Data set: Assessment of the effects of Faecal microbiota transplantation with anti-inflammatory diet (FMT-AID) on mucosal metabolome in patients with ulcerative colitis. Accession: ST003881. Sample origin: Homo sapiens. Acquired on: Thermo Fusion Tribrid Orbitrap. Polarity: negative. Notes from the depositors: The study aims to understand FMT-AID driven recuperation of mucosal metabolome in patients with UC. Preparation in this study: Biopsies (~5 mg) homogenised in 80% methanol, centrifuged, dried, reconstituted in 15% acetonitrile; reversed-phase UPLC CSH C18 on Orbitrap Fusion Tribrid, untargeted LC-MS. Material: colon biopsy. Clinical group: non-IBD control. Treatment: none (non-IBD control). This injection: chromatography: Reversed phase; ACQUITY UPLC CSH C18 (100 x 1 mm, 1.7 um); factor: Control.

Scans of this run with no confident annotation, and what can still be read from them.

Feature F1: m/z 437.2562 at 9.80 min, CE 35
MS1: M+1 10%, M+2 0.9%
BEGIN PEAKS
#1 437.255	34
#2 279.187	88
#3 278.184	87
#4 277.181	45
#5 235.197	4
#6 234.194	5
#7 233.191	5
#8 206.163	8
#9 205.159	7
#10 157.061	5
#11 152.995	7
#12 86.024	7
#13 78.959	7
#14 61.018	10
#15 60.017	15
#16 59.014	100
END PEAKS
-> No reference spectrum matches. Formula: undetermined.

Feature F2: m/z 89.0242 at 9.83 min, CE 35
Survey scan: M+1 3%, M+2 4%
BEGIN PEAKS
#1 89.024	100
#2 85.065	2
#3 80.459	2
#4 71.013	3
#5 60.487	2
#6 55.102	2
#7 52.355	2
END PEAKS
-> Ion formula C3H5O3-; adduct and structure open. This scan alone may not settle the call.

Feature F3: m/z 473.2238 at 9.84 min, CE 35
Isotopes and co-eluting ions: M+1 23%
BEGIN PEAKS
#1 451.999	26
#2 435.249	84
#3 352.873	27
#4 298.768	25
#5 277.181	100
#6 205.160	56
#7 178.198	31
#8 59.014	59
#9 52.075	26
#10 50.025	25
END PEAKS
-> C23H36ClN2O6-; most likely C23H36N2O6 as [M+Cl]-. No structure assigned. What was isolated is the M+2 isotope of that ion. Estimated probability 0.78.

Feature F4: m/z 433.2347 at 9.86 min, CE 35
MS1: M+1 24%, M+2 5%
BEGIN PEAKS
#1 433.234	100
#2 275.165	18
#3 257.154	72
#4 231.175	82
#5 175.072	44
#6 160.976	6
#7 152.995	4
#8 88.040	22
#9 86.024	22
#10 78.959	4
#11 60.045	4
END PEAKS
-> Best ion formula, uncertain: C23H33N2O6-. Estimated probability 0.84.
Annotated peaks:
- 60.045 C2H6NO-
- 86.024 C3H4NO2-
- 88.040 C3H6NO2-
- 175.072 C6H11N2O4-
- 231.175 C16H23O-
- 257.154 C17H21O2- (loss of C6H12N2O4)
- 275.165 C17H23O3- (loss of C6H10N2O3)
- 433.234 C23H33N2O6- precursor

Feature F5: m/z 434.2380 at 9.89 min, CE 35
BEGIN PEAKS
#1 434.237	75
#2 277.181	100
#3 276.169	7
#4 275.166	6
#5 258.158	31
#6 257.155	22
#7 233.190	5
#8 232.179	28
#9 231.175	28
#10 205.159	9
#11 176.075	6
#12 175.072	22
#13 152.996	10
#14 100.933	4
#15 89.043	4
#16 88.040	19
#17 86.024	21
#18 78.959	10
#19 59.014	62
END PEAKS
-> C23H33N2O6-; most likely C23H34N2O6 as [M-H]-. No structure assigned. What was isolated is the M+1 isotope of that ion. Estimated probability 0.78.

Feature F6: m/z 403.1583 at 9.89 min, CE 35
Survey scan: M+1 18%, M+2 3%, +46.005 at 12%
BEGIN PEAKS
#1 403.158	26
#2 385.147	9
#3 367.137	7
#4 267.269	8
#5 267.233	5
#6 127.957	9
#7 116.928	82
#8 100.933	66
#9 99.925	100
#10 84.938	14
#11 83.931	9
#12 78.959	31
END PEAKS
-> Reads as iron adduct ion (FeC18H34NO3Cl-). Estimated probability 0.53.

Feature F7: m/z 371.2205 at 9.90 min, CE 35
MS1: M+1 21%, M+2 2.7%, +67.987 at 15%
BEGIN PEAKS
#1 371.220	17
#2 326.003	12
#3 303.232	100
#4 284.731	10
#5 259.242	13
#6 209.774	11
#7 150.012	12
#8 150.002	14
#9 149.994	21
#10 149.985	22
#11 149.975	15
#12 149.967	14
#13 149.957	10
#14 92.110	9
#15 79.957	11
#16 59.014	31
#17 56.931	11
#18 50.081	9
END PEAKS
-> Ion formula C21H32NaO4-; adduct and structure open. Another ion of the same compound would help confirm this.

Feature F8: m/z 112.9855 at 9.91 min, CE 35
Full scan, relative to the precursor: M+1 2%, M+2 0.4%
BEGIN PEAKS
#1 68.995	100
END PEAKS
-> [M-H]- of C2HF3O2, probably Trifluoroacetic acid, O=C(O)C(F)(F)F. Estimated probability 0.81.
Ranked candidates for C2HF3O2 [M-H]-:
- 0.81 Trifluoroacetic acid, O=C(O)C(F)(F)F
- 0.19 something else
Annotated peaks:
- 68.995 CF3- (loss of CO2)

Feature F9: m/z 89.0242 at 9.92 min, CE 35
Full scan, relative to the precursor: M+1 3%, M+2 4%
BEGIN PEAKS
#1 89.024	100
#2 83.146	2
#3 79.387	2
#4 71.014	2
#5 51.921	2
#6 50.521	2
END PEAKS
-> Ion formula C3H5O3-; adduct and structure open. This scan alone may not settle the call.

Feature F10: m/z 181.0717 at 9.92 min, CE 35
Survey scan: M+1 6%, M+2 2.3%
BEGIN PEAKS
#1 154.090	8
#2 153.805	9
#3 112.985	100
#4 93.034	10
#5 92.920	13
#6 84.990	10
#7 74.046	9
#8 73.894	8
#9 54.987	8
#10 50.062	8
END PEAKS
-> Best ion formula, uncertain: C6H13O6-. This scan alone may not settle the call. Much of the strong signal is not assigned to this ion.

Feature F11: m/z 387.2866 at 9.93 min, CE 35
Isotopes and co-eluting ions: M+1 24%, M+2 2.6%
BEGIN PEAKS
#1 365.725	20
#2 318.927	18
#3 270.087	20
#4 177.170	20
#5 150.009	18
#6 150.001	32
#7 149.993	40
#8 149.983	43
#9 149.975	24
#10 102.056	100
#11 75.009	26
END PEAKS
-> Best ion formula, uncertain: C20H39N2O5-. This scan alone may not settle the call. Much of the strong signal is not assigned to this ion.

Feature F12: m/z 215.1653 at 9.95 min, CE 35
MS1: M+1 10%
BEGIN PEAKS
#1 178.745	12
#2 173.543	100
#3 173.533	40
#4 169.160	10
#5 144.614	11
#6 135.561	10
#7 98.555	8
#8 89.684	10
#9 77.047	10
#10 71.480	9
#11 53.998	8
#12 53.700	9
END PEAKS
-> Ion formula C12H23O3-; adduct and structure open. Much of the strong signal is not assigned to this ion.

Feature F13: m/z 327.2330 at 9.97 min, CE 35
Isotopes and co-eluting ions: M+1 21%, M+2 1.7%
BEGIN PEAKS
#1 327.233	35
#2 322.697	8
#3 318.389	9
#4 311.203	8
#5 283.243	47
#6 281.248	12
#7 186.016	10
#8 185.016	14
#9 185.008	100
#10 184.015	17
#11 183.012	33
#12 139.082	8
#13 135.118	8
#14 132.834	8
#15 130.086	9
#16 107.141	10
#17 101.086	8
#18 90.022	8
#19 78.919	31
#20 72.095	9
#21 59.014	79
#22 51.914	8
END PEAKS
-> Ion formula C22H31O2-; adduct and structure open.

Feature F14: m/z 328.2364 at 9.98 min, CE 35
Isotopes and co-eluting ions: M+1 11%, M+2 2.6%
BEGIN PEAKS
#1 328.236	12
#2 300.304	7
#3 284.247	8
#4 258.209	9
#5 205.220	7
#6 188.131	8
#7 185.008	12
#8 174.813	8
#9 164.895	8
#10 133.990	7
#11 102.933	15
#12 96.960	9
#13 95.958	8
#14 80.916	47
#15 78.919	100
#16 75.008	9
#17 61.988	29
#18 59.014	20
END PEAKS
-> Ion formula C22H31O2-; adduct and structure open. What was isolated is the M+1 isotope of that ion.

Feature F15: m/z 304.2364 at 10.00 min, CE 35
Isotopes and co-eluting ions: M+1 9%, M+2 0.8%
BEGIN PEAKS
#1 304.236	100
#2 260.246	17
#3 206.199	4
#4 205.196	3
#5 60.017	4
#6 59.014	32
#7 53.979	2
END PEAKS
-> Likely the lipid FA 20:4 (C20H32O2, [M-H]-). What was isolated is the M+1 isotope of that ion. Estimated probability 0.88.

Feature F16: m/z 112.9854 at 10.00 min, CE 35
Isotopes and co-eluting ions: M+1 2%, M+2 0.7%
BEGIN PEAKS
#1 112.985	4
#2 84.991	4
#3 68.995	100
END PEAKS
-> [M-H]- of C2HF3O2, probably Trifluoroacetic acid, O=C(O)C(F)(F)F. Likely class: Carboxylic acids and derivatives. Estimated probability 0.81.
Ranked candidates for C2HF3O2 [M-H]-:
- 0.81 Trifluoroacetic acid, O=C(O)C(F)(F)F
- 0.19 something else
Annotated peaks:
- 68.995 CF3- (loss of CO2)
- 84.991 CF3O- (loss of CO)
- 112.985 C2F3O2- precursor
